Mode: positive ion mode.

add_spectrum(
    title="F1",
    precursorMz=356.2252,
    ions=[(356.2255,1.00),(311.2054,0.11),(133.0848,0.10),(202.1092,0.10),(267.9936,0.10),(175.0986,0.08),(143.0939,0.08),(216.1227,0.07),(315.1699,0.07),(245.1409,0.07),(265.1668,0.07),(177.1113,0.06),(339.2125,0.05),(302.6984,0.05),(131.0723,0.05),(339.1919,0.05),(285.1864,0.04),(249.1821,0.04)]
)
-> Precursor loses CH3NO to 311.2054. Retention time: 12.9 min.

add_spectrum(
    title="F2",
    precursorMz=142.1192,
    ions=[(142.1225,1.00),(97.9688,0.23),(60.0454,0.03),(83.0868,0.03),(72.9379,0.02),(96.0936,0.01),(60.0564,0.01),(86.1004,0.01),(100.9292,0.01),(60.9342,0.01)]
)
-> Tentative composition C8H16NO+. Retention time: 12.9 min.

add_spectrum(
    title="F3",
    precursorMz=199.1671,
    ions=[(111.1165,1.00,"C8H15+ loss of C4H8O2"),(199.1692,0.64,"precursor"),(69.0709,0.19),(141.0336,0.12),(140.9615,0.11),(71.0493,0.07,"C4H7O+"),(181.0892,0.07),(157.9667,0.07),(181.1187,0.05),(67.0541,0.04,"C5H7+"),(171.0878,0.03),(153.0006,0.03),(55.0574,0.03)]
)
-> Ion C12H23O2+, likely [M+H]+ of C12H22O2; structure open. This scan alone may not settle the call. Retention time: 12.9 min.
Chance of each structure: 1-Octen-3-yl butyrate, C=CC(CCCCC)OC(=O)CCC as [M+H]+, p=11%; CC(C)C(=O)OCC(C)(C)C(O)C(C)C as [M+H-H2O]+, p=3%; none of these, p=86%

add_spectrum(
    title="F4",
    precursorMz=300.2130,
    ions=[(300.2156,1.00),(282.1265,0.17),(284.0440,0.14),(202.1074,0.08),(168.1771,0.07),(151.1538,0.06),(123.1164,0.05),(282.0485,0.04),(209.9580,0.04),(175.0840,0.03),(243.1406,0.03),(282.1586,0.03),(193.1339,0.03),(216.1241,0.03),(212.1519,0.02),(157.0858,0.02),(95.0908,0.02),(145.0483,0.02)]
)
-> Unknown. Retention time: 13.0 min.

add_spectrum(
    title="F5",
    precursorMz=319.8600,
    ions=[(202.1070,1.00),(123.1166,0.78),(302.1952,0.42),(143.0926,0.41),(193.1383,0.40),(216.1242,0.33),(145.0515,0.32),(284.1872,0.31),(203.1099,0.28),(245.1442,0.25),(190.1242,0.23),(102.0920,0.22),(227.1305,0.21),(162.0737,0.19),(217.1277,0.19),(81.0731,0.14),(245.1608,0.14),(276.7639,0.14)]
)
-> By mass alone: 102.0920 C5H12NO+. Retention time: 13.0 min.

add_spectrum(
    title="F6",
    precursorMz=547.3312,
    ions=[(133.0850,1.00,"C6H13O3+ (piece *CCOCCOCCO)"),(89.0597,0.48,"C4H9O2+ (piece *CCOCCO)"),(177.1105,0.36),(547.3292,0.20,"precursor"),(87.0463,0.16),(309.1978,0.13),(221.1335,0.11,"C17H17+"),(131.0759,0.08),(175.1002,0.05),(415.2502,0.05,"C18H39O10+ (piece *OCCOCCOCCOCCOCCOCCOCCOCCOCCO)"),(265.1698,0.04),(460.2720,0.02),(371.2229,0.02)]
)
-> [M+H]+ of C24H50O13, probably dodecaethylene glycol, OCCOCCOCCOCCOCCOCCOCCOCCOCCOCCOCCOCCO. Likely class: Organooxygen compounds. This scan alone may not settle the call. Retention time: 13.0 min.
Chance of each structure for C24H50O13 [M+H]+: dodecaethylene glycol, OCCOCCOCCOCCOCCOCCOCCOCCOCCOCCOCCOCCO, p=74%; none of these, p=26%

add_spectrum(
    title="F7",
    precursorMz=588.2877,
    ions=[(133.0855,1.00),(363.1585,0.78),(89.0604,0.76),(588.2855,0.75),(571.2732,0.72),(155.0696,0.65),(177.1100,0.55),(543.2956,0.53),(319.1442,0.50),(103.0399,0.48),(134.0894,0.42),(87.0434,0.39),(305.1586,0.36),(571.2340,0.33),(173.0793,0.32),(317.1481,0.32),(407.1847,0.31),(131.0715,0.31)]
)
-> By mass alone: 89.0604 C4H9O2+, 87.0434 C4H7O2+. Often a marker: 89.0604 (polyethylene glycol unit); isomers are possible. Retention time: 13.1 min.

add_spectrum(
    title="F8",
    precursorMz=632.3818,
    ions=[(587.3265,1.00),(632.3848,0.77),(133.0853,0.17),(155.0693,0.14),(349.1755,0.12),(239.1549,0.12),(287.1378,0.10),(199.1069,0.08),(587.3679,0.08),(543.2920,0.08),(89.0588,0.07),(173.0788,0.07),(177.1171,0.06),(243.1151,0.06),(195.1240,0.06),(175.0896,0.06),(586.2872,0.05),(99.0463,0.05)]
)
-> Precursor loses C2H7N to 587.3265. By mass alone: 89.0588 C4H9O2+. Retention time: 13.1 min.

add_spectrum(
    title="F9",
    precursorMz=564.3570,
    ions=[(547.3309,1.00,"C24H51O13+ loss of NH3"),(133.0852,0.75,"C6H13O3+ (piece *CCOCCOCCO)"),(177.1112,0.43,"C8H17O4+ (piece *CCOCCOCCOCCO)"),(89.0610,0.30),(564.3574,0.17,"precursor"),(221.1343,0.10),(265.1614,0.10),(503.3015,0.09),(309.1925,0.08),(353.2133,0.06),(87.0455,0.05),(529.3304,0.05),(131.0705,0.05,"C6H11O3+"),(175.1040,0.04),(415.2432,0.04),(459.2729,0.04),(117.0963,0.03),(175.0941,0.03)]
)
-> [M+NH4]+ of C24H50O13, probably dodecaethylene glycol, OCCOCCOCCOCCOCCOCCOCCOCCOCCOCCOCCOCCO. Likely class: Organooxygen compounds. This scan alone may not settle the call. Retention time: 13.1 min.
Chance of each structure for C24H50O13 [M+NH4]+: dodecaethylene glycol, OCCOCCOCCOCCOCCOCCOCCOCCOCCOCCOCCOCCO, p=84%; none of these, p=16%

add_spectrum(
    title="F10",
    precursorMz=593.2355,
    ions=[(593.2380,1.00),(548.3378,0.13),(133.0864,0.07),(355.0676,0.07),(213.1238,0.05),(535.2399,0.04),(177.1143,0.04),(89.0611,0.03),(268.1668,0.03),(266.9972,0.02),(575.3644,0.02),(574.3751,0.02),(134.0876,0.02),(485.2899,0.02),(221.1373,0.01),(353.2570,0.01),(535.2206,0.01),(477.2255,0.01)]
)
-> By mass alone: 133.0864 C6H13O3+. Often a marker: 133.0864 (polyethylene glycol unit); isomers are possible. Retention time: 13.1 min.

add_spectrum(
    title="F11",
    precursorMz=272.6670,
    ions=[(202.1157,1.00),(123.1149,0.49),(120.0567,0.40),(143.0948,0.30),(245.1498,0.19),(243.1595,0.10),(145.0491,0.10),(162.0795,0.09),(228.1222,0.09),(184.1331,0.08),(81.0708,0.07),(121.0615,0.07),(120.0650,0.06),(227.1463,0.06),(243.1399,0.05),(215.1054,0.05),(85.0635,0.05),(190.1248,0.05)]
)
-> No annotation. Retention time: 13.1 min.

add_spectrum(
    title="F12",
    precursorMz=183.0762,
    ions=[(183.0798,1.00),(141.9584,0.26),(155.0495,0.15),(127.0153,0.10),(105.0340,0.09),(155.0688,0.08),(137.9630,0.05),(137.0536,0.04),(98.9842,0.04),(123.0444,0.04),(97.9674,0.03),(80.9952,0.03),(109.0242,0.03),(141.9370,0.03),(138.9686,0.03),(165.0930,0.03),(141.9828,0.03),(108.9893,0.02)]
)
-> Precursor loses C4H8 to 127.0153. By mass alone: 123.0444 C7H7O2+. Retention time: 13.1 min.

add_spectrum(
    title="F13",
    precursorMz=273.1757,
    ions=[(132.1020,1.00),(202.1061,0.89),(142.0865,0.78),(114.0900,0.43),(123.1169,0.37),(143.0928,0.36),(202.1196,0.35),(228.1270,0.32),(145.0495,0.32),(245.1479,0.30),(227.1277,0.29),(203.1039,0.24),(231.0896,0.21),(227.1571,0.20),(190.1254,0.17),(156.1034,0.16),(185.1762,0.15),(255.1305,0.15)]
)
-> Unassigned. Retention time: 13.1 min.

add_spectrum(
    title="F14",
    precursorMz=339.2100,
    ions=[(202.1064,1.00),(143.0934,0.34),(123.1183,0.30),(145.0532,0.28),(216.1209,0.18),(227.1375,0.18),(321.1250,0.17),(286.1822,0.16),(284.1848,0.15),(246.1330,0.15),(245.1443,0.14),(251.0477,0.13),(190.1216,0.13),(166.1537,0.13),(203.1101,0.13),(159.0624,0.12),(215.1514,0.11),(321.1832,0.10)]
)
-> Unassigned. Retention time: 13.1 min.

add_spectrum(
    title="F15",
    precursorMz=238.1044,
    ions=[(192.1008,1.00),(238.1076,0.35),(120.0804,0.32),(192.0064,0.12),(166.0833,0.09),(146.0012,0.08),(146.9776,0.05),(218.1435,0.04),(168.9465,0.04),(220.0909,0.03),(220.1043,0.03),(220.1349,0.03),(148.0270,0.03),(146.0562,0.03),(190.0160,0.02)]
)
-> Precursor loses CH2O2 to 192.1008. Candidate ion formulas, none certain: C12H16NO4+ (score 0.90, explains 41%). The first would be C12H15NO4 as [M+H]+. Assuming C12H16NO4+: assigned ions: 192.1008 C11H14NO2+, 120.0804 C8H10N+. Retention time: 13.2 min.

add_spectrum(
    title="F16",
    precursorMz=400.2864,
    ions=[(400.2895,1.00,"precursor"),(355.2324,0.76,"C16H35O8+ loss of C2H7N"),(177.1092,0.10),(133.0873,0.09),(117.0929,0.08),(161.1166,0.07,"C8H17O3+"),(311.1970,0.06),(221.1398,0.04),(89.0594,0.03),(202.1086,0.02),(265.1702,0.02)]
)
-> Tentative composition C18H42NO8+. The call may need more than this one scan. Retention time: 13.2 min.

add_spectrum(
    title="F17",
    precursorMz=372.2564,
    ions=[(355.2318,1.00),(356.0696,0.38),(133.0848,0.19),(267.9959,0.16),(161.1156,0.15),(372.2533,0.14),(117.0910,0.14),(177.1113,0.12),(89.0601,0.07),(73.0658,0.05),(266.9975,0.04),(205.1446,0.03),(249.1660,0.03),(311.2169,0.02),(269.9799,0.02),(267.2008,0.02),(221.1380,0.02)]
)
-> Precursor loses NH3 to 355.2318. By mass alone: 89.0601 C4H9O2+. Retention time: 13.2 min.

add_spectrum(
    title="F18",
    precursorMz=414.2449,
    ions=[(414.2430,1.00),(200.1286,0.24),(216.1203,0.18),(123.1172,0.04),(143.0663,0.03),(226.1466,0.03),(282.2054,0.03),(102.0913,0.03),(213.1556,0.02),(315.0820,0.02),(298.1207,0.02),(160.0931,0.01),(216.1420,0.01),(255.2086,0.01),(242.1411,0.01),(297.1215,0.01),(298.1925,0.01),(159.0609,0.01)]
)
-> Precursor loses C5H8O4 to 282.2054. By mass alone: 123.1172 C9H15+. Retention time: 13.2 min.

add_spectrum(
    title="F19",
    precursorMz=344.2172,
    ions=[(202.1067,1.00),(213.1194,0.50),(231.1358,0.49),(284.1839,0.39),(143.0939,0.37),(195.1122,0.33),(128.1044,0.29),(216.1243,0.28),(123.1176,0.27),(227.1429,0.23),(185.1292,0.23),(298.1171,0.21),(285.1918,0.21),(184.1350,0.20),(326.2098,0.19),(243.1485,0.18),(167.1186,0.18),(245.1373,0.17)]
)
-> Precursor loses H2O to 326.2098. By mass alone: 167.1186 C9H15N2O+, 123.1176 C9H15+. Retention time: 13.2 min.

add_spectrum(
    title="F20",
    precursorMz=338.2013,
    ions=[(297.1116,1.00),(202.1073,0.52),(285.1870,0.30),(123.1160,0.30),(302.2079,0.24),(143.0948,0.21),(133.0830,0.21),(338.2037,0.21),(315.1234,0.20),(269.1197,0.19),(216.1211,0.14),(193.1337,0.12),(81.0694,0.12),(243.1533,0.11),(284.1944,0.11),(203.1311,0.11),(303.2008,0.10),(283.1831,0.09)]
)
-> By mass alone: 123.1160 C9H15+, 81.0694 C6H9+. Retention time: 13.2 min.

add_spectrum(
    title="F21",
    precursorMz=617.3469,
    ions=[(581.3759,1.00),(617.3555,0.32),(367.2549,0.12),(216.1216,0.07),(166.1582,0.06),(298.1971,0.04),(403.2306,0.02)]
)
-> Precursor loses HCl to 581.3759. By mass alone: 166.1582 C11H20N+. Retention time: 13.2 min.

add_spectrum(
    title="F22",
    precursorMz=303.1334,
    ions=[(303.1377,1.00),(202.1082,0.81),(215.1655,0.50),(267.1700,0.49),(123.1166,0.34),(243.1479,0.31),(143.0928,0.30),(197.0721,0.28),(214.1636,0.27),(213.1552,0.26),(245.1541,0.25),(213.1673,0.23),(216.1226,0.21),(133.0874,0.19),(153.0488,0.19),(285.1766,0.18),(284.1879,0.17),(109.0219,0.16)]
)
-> By mass alone: 123.1166 C9H15+. Retention time: 13.3 min.

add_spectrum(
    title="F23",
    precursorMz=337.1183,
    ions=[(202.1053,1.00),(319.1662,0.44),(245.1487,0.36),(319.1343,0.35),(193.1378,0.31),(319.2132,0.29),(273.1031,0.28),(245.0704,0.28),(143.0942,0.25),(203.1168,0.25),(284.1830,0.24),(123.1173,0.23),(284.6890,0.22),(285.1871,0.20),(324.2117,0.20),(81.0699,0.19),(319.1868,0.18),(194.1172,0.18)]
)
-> Precursor loses CH2O2 + H2O to 273.1031. By mass alone: 123.1173 C9H15+, 81.0699 C6H9+. Retention time: 13.3 min.

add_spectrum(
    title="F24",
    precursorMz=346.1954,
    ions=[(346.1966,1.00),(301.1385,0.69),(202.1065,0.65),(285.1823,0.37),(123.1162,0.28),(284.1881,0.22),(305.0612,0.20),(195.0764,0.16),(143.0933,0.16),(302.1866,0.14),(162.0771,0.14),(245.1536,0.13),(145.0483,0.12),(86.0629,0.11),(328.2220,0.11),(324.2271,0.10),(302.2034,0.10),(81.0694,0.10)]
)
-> Precursor loses C2H7N to 301.1385. By mass alone: 123.1162 C9H15+, 81.0694 C6H9+. Retention time: 13.3 min.

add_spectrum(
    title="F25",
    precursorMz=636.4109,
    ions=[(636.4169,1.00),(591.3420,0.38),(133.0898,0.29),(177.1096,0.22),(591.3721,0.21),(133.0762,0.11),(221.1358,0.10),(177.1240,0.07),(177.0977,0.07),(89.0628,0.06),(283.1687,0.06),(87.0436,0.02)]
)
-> Tentative composition C28H62NO14+. The call may need more than this one scan. Retention time: 13.3 min.

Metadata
Source: Aspergillus sydowii
MS platform: TripleTOF 5600
Preparation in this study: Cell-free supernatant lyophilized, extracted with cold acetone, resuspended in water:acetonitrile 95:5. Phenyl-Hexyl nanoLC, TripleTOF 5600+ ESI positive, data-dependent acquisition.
This injection: material: culture supernatant; method: TripleTOF 5600+ positive, Phenyl-Hexyl nanoLC; strain: EXF-12860; time: 4 days; treatment: 5.13 M NaCl
Project: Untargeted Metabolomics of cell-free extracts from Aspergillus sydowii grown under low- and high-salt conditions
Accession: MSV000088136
